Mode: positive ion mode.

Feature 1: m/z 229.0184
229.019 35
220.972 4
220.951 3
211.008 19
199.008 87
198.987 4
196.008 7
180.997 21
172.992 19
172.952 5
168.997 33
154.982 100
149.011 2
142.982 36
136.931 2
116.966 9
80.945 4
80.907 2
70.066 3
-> Mass differences fit H2O to 211.008, CH2O to 199.008, C2H4O2 to 168.997. tR 2.7 min.

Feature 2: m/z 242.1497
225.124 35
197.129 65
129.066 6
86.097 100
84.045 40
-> [M+H]+ of C11H19N3O3; a weak lead is CC(C)CC1NC(=O)C(CCC(N)=O)NC1=O or something close to it. Likely class: Carboxylic acids and derivatives. (p = 0.63). tR 2.7 min.
Annotated peaks: m/z 225.124 C11H17N2O3+ loss of NH3 | m/z 197.129 C10H17N2O2+ loss of CH3NO | m/z 129.066 C5H9N2O2+ loss of C6H11NO | m/z 86.097 C5H12N+ loss of C6H8N2O3 | m/z 84.045 C4H6NO+ loss of C7H14N2O2
Structure candidates for C11H19N3O3 [M+H]+, most likely first: 0.63 CC(C)CC1NC(=O)C(CCC(N)=O)NC1=O | 0.03 3-(5-butan-2-yl-3,6-dioxopiperazin-2-yl)propanamide, CCC(C)C1NC(=O)C(CCC(N)=O)NC1=O (in silico) | 0.34 other

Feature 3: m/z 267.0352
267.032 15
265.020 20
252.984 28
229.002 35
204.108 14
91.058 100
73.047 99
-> Reads as siloxane background ion. A better scan would help confirm this. (p = 0.93). tR 2.7 min.

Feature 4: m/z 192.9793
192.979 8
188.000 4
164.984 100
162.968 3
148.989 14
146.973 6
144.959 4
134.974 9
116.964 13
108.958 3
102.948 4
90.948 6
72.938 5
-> Reads as inorganic or metal-containing ion. (p = 0.80). tR 2.8 min.

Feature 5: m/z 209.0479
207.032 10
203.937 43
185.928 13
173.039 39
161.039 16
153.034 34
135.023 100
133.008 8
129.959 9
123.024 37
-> Reads as calcium adduct ion (CaC9H13O3+). (p = 0.57). tR 2.8 min.

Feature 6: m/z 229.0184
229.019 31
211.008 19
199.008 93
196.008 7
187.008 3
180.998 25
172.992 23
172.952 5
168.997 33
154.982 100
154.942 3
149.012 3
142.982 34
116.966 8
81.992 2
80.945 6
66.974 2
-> Mass differences fit H2O to 211.008, CH2O to 199.008, C2H4O2 to 168.997. tR 2.8 min.

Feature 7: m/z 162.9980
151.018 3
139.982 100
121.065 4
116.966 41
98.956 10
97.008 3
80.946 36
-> Reads as inorganic or metal-containing ion. (p = 0.80). tR 2.8 min.

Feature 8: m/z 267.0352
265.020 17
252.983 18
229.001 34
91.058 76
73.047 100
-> Reads as siloxane background ion. A better scan would help confirm this. (p = 0.93). tR 2.8 min.

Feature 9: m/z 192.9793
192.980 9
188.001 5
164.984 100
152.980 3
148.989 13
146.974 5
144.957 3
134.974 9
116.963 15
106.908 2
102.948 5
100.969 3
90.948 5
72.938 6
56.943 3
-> Reads as inorganic or metal-containing ion. (p = 0.80). tR 2.9 min.

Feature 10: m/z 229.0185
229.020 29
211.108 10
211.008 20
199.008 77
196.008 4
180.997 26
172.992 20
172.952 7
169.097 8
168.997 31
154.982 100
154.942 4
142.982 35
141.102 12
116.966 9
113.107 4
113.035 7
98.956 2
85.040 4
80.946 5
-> Mass differences fit H2O to 211.008, CH2O to 199.008, C2H4O2 to 168.997. tR 2.9 min.

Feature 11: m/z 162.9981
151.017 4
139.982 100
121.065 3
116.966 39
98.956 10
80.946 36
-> Reads as inorganic or metal-containing ion. (p = 0.80). tR 2.9 min.

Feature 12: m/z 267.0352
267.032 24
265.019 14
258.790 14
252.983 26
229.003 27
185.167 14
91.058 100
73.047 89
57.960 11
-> Reads as siloxane background ion. A better scan would help confirm this. (p = 0.93). tR 2.9 min.

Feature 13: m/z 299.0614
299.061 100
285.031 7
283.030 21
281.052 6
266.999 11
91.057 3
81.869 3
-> Reads as metal adduct ion. (p = 0.52). tR 3.0 min.

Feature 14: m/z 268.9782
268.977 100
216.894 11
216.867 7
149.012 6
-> Reads as inorganic or metal-containing ion. (p = 0.80). tR 3.0 min.

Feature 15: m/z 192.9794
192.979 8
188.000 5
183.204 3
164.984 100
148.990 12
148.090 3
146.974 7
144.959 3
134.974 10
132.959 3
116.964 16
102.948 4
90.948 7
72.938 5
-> Reads as inorganic or metal-containing ion. (p = 0.80). tR 3.0 min.

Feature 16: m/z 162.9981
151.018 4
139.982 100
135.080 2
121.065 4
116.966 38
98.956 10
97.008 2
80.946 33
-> Reads as inorganic or metal-containing ion. (p = 0.80). tR 3.0 min.

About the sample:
Organism or sample type: Escherichia coli
Mass spectrometer: Q Exactive HF
Preparation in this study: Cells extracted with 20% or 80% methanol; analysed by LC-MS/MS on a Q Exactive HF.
Sample metadata: extract: 80% methanol; genotype: wild type; strain: BW25113
Dataset: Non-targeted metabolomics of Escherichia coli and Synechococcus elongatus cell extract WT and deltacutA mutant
Tags: CutA, PII-like
